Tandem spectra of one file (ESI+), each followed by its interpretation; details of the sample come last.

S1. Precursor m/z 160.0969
55.9351 = 14
56.9431 = 30
72.9378 = 66
90.9483 = 34
98.0969 = 355 C6H12N+ (loss of CH2O3)
113.9639 = 107
114.0919 = 22 C6H12NO+ (loss of CH2O2)
118.0654 = 53
131.9743 = 63
132.0804 = 16
142.0865 = 23 C7H12NO2+ (loss of H2O)
160.0968 = 999 C7H14NO3+ precursor
What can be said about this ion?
Tentative composition C7H14NO3+. Elutes at 4.7 min.
Ranked candidates for C7H13NO3 [M+H]+: 15% Betonicine, C[N+]1(C)CC(O)CC1C(=O)[O-]; 85% not listed

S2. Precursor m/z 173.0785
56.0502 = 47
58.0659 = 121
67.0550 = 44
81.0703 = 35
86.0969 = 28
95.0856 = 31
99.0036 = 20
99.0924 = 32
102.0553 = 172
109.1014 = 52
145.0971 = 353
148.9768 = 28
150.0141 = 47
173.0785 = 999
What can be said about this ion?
The ion is C6H14NaO4+. This ion alone may not settle the call. Elutes at 4.7 min.

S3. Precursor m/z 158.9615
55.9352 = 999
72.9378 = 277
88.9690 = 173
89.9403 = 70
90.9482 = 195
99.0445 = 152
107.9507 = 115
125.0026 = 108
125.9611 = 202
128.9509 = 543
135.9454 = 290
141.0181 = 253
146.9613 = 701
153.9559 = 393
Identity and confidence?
Likely inorganic or metal-containing ion. Elutes at 4.7 min.

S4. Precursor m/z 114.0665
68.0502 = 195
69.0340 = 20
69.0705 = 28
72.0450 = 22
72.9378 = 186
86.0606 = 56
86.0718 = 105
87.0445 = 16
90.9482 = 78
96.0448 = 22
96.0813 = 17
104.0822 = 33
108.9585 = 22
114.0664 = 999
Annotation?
Tentative composition C4H8N3O+. Elutes at 4.6 min.

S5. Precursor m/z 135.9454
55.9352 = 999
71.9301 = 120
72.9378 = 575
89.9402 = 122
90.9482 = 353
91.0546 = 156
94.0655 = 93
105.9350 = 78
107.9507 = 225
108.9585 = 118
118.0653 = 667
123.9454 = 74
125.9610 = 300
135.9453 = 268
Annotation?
Likely inorganic or metal-containing ion. Elutes at 4.6 min.

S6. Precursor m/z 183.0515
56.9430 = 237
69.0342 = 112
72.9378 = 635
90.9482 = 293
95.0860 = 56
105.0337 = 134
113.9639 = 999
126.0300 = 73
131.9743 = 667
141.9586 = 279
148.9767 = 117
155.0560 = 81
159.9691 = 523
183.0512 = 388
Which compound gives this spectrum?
Tentative composition C6H7N4O3+. Some main peaks are unassigned, so the spectrum may be mixed. Elutes at 4.7 min.

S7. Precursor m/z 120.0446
56.0503 = 88
58.0658 = 50
61.0404 = 77
65.0394 = 126 C5H5+ (loss of C2HNO)
72.0814 = 57
74.0607 = 143
84.9602 = 409
90.9482 = 48
91.9487 = 75
92.0499 = 837 C6H6N+ (loss of CO)
97.0082 = 76
102.9704 = 71
103.0547 = 125
120.0447 = 999 C7H6NO+ precursor
Best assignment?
[M+H-H2O]+ of C7H7NO2, probably 2-Aminobenzoic acid, Nc1ccccc1C(=O)O. Elutes at 4.6 min.
Ranked candidates for C7H7NO2 [M+H-H2O]+: 81% 2-Aminobenzoic acid, Nc1ccccc1C(=O)O; 19% not listed

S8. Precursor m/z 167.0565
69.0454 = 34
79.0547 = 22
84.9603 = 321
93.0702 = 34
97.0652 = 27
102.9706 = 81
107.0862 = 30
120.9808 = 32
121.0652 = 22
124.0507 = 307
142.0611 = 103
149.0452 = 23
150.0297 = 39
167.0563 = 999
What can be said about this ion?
Ion C6H7N4O2+, likely [M+H]+ of C6H6N4O2; structure open. Elutes at 4.7 min.

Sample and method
Species: Homo sapiens
Study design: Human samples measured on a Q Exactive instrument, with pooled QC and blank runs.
Method: Q Exactive
Study: data grenoble-08-06-2020-blabla
MassIVE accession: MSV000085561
